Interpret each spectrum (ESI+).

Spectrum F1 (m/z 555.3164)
287.2365 <100>[C20H31O+] 379.2843 <72>[C23H39O4+] 269.2259 <61>[C20H29+] 203.1796 <37>[C15H23+] 141.0181 <33>[C6H5O4+]
119.0855 <26>[C9H11+] 81.0701 <26>[C6H9+] 121.1012 <25>[C9H13+] 95.0856 <24>[C7H11+] 133.1012 <23>[C10H13+]
189.1636 <22>[C14H21+] 171.1168 <21>[C13H15+] 185.1324 <21>[C14H17+] 105.0699 <18>[C8H9+] 175.1480 <17>[C13H19+]
147.1169 <17>[C11H15+] 245.2263 <17>[C18H29+] 131.0856 <17>[C10H11+]
-> Best ion formula, uncertain: C29H47O10+. Retention time: 267 s.

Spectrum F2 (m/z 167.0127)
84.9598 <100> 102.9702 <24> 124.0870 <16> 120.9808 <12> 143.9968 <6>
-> Probably not a sample metabolite as such: calcium adduct ion, CaC5H7N2O2+. Retention time: 266 s.

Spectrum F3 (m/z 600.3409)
265.2523 <100>[C18H33O+] 339.2891 <97>[C21H39O3+] 247.2421 <54>[C18H31+] 121.1011 <44>[C9H13+] 135.1168 <40>[C10H15+]
81.0699 <36>[C6H9+] 95.0855 <35>[C7H11+] 83.0856 <30>[C6H11+] 149.1329 <28>[C11H17+] 357.3009 <27>[C21H41O4+]
109.1010 <25>[C8H13+] 97.1010 <24>[C7H13+] 69.0701 <21>[C5H9+] 107.0854 <18>[C8H11+] 57.0703 <18>[C4H9+]
340.2939 <17> 283.2624 <17>[C18H35O2+] 67.0546 <15>[C5H7+]
-> Tentatively the lipid SQMG 18:1 (C27H50O11S, [M+NH4]+). Retention time: 268 s.

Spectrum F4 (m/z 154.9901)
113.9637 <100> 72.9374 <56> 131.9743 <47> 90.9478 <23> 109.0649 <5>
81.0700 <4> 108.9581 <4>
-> Likely inorganic or metal-containing ion. Retention time: 265 s.

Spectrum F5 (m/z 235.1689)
235.1692 <100>[C15H23O2+ (precursor)] 179.1065 <21>[C11H15O2+ from *c1cc(C=O)cc(C(C)(C)C)c1O] 57.0703 <17>[C4H9+ from *C(C)(C)C]
-> Likely 3,5-Ditert-butyl-4-hydroxybenzaldehyde, CC(C)(C)c1cc(C=O)cc(C(C)(C)C)c1O (C15H22O2, [M+H]+). Retention time: 264 s.
Structure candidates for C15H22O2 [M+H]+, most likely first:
  3,5-Ditert-butyl-4-hydroxybenzaldehyde, CC(C)(C)c1cc(C=O)cc(C(C)(C)C)c1O: 0.88
  3,5-Di-tert-butylsalicylaldehyde, CC(C)(C)c1cc(C=O)c(O)c(C(C)(C)C)c1: 0.06
  something else: 0.06

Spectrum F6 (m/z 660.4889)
89.0597 <100>[C4H9O2+] 133.0859 <68>[C6H13O3+] 57.0704 <29>[C4H9+] 85.1012 <24>[C6H13+] 601.2620 <13>
177.1120 <13>[C8H17O4+] 71.0858 <12>[C5H11+] 87.0439 <10>[C4H7O2+] 112.0632 <7> 160.1632 <7>
228.0190 <7> 389.2628 <7> 636.8221 <6> 386.0542 <6> 436.4993 <6>
153.0182 <6>[C7H5O4+] 92.1272 <5> 78.0042 <5>
-> [M+NH4]+ of C32H66O12; a weak lead is CCCCCCCCCCOCCOCCOCCOCCOCCOCCOCCOCCOCCOCCOCCO or something close to it. Class: Organooxygen compounds. Retention time: 263 s.
Structure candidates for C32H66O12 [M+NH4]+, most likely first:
  CCCCCCCCCCOCCOCCOCCOCCOCCOCCOCCOCCOCCOCCOCCO: 0.50
  something else: 0.50

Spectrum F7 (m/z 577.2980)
577.2988 <100>[C29H46NaO10+ (precursor)] 401.2660 <14>[C23H38NaO4+] 89.0598 <12>[C4H9O2+] 57.0703 <9>[C4H9+] 133.0860 <7>[C6H13O3+]
313.2734 <6>[C19H37O3+] 121.0649 <3>[C8H9O+] 239.2365 <2>[C16H31O+] 95.0854 <2>[C7H11+] 335.8878 <2>
447.3524 <2> 458.1530 <2> 165.0906 <2>[C10H13O2+] 89.9276 <2> 167.0764 <1>
-> Likely formula C29H46O10 ([M+Na]+, ion C29H46NaO10+). Retention time: 268 s.

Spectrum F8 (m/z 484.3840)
89.0597 <100>[C4H9O2+] 133.0859 <49>[C6H13O3+] 85.1012 <28>[C6H13+] 71.0858 <25>[C5H11+] 57.0703 <22>[C4H9+]
311.2573 <17> 177.1122 <14>[C8H17O4+] 312.2607 <11> 467.3576 <9>[C24H51O8+ loss of NH3] 327.2009 <8>[C14H31O8+]
83.0856 <7>[C6H11+] 313.2728 <7> 155.0104 <7> 229.2163 <6>[C14H29O2+] 73.0650 <6>[C4H9O+]
69.0701 <5>[C5H9+] 117.0909 <4>[C6H13O2+] 97.1012 <4>[C7H13+]
-> [M+NH4]+ of C24H50O8; a weak lead is CCCCCCCCCCOCCOCCOCCOCCOCCOCCOCCO or something close to it. Retention time: 263 s.
Structure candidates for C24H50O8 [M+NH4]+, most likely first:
  CCCCCCCCCCOCCOCCOCCOCCOCCOCCOCCO: 0.66
  something else: 0.34

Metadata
Source given for the study: environmental samples
Mass spectrometer: Q Exactive
Preparation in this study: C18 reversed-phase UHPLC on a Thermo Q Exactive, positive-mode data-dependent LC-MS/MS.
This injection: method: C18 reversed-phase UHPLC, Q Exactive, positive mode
Project: EMP 500 Metabolomics
